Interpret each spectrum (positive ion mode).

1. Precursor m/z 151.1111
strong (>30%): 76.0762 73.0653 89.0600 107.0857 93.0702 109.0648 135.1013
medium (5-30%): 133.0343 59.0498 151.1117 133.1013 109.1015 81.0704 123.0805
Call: The ion is C10H15O+. Retention 1.5 min.
Peak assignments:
m/z 59.0498 C3H7O+ loss of C7H8
m/z 73.0653 C4H9O+ loss of C6H6
m/z 81.0704 C6H9+ loss of C4H6O
m/z 93.0702 C7H9+ loss of C3H6O
m/z 107.0857 C8H11+ loss of C2H4O
m/z 109.0648 C7H9O+ loss of C3H6
m/z 109.1015 C8H13+ loss of C2H2O
m/z 123.0805 C8H11O+ loss of C2H4
m/z 133.1013 C10H13+ loss of H2O
m/z 151.1117 C10H15O+ (precursor)

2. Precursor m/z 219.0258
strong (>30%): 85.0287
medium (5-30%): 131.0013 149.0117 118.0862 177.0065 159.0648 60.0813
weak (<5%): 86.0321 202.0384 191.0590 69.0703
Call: Tentative composition C6H12KO6+. A better scan would help confirm this. Retention 1.5 min.
Peak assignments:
m/z 85.0287 C4H5O2+

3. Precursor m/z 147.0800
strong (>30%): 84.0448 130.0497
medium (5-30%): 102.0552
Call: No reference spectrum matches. No confident formula. Retention 1.4 min.

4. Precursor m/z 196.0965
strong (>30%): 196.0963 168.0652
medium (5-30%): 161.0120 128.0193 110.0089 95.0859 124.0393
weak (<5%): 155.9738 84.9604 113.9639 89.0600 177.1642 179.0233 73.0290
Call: C10H14NO3+; most likely C10H14NO3 as [M]+. No structure assigned. Retention 1.4 min.
Ranked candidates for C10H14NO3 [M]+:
CCOC(=O)c1ccc[n+](CCO)c1 (in silico) (13%)
CCOC(=O)c1cc[n+](CCO)cc1 (in silico) (7%)
not listed (80%)
Peak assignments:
m/z 89.0600 C4H9O2+
m/z 95.0859 C7H11+
m/z 124.0393 C6H6NO2+ loss of C4H8O
m/z 168.0652 C8H10NO3+ loss of C2H4
m/z 196.0963 C10H14NO3+ (precursor)

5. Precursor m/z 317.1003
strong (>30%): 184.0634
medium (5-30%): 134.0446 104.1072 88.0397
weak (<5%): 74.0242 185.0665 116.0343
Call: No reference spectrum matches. No confident formula. Low-mass fragments fit 104.1072 C5H14NO+, 88.0397 C3H6NO2+. Retention 1.6 min.

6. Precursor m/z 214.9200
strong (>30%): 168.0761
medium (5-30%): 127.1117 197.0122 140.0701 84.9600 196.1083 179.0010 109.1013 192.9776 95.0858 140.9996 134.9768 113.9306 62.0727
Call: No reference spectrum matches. No confident formula. Retention 1.4 min.

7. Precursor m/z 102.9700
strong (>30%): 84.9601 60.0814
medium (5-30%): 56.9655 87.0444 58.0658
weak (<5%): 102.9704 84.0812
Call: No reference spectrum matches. No confident formula. Neutral losses: H2O to 84.9601, CH2O2 to 56.9655. Retention 1.4 min.

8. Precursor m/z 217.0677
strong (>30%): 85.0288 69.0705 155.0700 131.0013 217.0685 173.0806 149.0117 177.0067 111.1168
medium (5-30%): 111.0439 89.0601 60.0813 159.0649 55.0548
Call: Tentative composition C7H14NaO6+. Retention 1.5 min.

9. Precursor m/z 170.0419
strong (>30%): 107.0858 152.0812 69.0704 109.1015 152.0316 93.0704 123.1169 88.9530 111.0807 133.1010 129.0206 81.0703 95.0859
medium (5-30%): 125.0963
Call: The ion is C5H9NNaO4+. Another ion of the same compound would help confirm this. Much of the strong signal is not assigned to this ion. Retention 1.5 min.

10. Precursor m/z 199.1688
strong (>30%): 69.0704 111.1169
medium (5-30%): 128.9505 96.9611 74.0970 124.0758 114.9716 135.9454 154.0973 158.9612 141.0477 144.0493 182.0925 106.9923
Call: C12H23O2+; most likely C12H22O2 as [M+H]+. No structure assigned. A better scan would help confirm this. Retention 1.4 min.
Peak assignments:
m/z 69.0704 C5H9+
m/z 111.1169 C8H15+ loss of C4H8O2

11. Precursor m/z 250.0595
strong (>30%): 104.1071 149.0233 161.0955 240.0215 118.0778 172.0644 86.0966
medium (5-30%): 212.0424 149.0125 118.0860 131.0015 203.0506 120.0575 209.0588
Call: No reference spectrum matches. No confident formula. Low-mass fragments fit 118.0860 C5H12NO2+, 86.0966 C5H12N+. Often a marker: 86.0966 (leucine or isoleucine immonium); isomers are possible. Retention 1.6 min.

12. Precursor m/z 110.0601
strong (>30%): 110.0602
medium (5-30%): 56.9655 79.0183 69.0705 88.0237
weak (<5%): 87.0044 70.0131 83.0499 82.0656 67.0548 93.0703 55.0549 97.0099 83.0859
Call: Tentative composition C6H8NO+. Another ion of the same compound would help confirm this. Retention 1.5 min.

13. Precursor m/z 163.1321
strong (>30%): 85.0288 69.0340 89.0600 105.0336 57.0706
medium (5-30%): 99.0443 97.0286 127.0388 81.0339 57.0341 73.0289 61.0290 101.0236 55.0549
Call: C8H19O3+; most likely C8H18O3 as [M+H]+. No structure assigned. Retention 1.6 min.

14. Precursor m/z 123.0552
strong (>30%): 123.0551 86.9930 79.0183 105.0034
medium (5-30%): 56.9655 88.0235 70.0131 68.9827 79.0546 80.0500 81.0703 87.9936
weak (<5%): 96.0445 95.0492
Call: The ion is C6H7N2O+. Much of the strong signal is not assigned to this ion. Retention 1.5 min.

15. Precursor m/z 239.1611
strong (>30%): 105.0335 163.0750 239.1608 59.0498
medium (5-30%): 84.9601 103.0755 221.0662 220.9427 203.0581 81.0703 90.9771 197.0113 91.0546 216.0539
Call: Tentative composition C12H24NaO3+. The call may need more than this one scan. Retention 1.4 min.

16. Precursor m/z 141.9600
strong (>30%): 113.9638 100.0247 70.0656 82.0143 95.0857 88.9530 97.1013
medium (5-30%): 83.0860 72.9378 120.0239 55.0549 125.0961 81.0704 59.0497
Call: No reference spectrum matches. No confident formula. Retention 1.4 min.

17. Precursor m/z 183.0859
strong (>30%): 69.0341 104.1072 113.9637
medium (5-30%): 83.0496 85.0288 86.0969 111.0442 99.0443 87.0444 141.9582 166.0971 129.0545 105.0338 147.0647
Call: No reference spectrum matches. No confident formula. Neutral losses: 2 H2O to 147.0647, 3 H2O to 129.0545. Low-mass fragments fit 104.1072 C5H14NO+, 83.0496 C5H7O+, 69.0341 C4H5O+. Often a marker: 104.1072 (choline); isomers are possible. Retention 1.5 min.

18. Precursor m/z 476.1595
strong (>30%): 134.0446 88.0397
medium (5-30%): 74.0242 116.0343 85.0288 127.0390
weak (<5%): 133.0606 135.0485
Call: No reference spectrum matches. Tentative formulas, best first: C29H22N3O4+ 0.09. Low-mass fragments fit 127.0390 C6H7O3+, 116.0343 C4H6NO3+, 88.0397 C3H6NO2+, 85.0288 C4H5O2+, 74.0242 C2H4NO2+. Retention 1.5 min.

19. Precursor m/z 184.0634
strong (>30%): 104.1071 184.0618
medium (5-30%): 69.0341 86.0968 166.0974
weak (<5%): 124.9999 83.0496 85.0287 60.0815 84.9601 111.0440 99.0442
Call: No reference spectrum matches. Tentative formulas, best first: C5H14NO4S+ 0.88. The first would be C5H13NO4S as [M+H]+. If C5H14NO4S+: peaks explained: 104.1071 C5H14NO+, 86.0968 C5H12N+, 85.0287 C4H5O2+, 83.0496 C5H7O+, 69.0341 C4H5O+. Neutral losses: SO3 to 104.1071. Retention 1.5 min.

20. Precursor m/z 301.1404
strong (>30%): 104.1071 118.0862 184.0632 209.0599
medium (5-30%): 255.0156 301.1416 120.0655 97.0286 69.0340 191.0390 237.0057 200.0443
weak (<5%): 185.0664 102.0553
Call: Tentative composition C16H22NaO4+. A better scan would help confirm this. Much of the strong signal is not assigned to this ion. Retention 1.6 min.

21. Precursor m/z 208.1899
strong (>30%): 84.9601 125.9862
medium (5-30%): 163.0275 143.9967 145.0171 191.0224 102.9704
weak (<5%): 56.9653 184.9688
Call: Tentative composition C10H26NO3+. A better scan would help confirm this. Much of the strong signal is not assigned to this ion. Retention 1.4 min.

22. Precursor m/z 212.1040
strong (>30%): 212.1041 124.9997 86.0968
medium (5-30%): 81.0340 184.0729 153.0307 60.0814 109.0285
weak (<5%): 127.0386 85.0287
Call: [M]+ of C7H19NO4P, probably 2-[ethoxy(hydroxy)phosphoryl]oxyethyl-trimethylazanium, CCOP(=O)(O)OCC[N+](C)(C)C. Retention 1.5 min.
Ranked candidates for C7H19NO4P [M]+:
2-[ethoxy(hydroxy)phosphoryl]oxyethyl-trimethylazanium, CCOP(=O)(O)OCC[N+](C)(C)C (77%)
not listed (23%)
Peak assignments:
m/z 60.0814 C3H10N+ protonated trimethylamine
m/z 81.0340 C5H5O+
m/z 86.0968 C5H12N+
m/z 124.9997 C2H6O4P+ loss of C5H13N
m/z 153.0307 C4H10O4P+ loss of C3H9N
m/z 184.0729 C5H15NO4P+ phosphocholine head group
m/z 212.1041 C7H19NO4P+ (precursor)

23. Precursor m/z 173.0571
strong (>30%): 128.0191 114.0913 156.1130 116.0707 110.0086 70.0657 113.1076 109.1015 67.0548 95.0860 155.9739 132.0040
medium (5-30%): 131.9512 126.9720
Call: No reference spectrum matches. No confident formula. Low-mass fragments fit 70.0657 C4H8N+, 67.0548 C5H7+. Often a marker: 70.0657 (proline immonium); isomers are possible. Retention 1.4 min.

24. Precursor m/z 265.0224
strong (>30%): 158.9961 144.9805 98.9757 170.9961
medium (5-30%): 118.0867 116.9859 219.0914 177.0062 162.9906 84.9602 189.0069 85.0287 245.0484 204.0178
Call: Likely calcium adduct ion: CaC7H13O8+. Retention 1.5 min.

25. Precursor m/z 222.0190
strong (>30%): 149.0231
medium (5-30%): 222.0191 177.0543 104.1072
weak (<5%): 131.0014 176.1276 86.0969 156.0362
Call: Tentative composition C5H13KNO4S+. Another ion of the same compound would help confirm this. Much of the strong signal is not assigned to this ion. Retention 1.5 min.

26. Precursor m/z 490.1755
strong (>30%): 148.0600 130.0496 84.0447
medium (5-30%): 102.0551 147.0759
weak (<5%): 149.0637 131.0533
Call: Likely magnesium adduct ion: MgC17H30N4O11+. Retention 1.5 min.

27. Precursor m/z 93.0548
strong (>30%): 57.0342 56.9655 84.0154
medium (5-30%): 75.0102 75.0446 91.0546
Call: The ion is C3H9O3+. Another ion of the same compound would help confirm this. Much of the strong signal is not assigned to this ion. Retention 1.5 min.

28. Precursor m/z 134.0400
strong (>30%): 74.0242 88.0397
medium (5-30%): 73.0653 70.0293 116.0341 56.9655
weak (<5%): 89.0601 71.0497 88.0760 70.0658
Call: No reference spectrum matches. No confident formula. Low-mass fragments fit 73.0653 C4H9O+, 70.0293 C3H4NO+. Retention 1.5 min.

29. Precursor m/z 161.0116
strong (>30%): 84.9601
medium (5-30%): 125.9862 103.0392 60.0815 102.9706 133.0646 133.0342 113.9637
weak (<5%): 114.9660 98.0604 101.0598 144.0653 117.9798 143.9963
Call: Reads as inorganic or metal-containing ion. A better scan would help confirm this. Retention 1.5 min.

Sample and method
Listed for the study as a whole: Bacteria, Fungi
Acquired on: Q Exactive Plus
Study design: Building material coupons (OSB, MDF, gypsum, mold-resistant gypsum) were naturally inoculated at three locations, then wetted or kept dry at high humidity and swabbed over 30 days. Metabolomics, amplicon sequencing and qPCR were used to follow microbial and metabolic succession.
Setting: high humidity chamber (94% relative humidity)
Material: building material coupon swab
Dataset: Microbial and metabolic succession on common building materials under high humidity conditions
Keywords: metabolomics, built environment
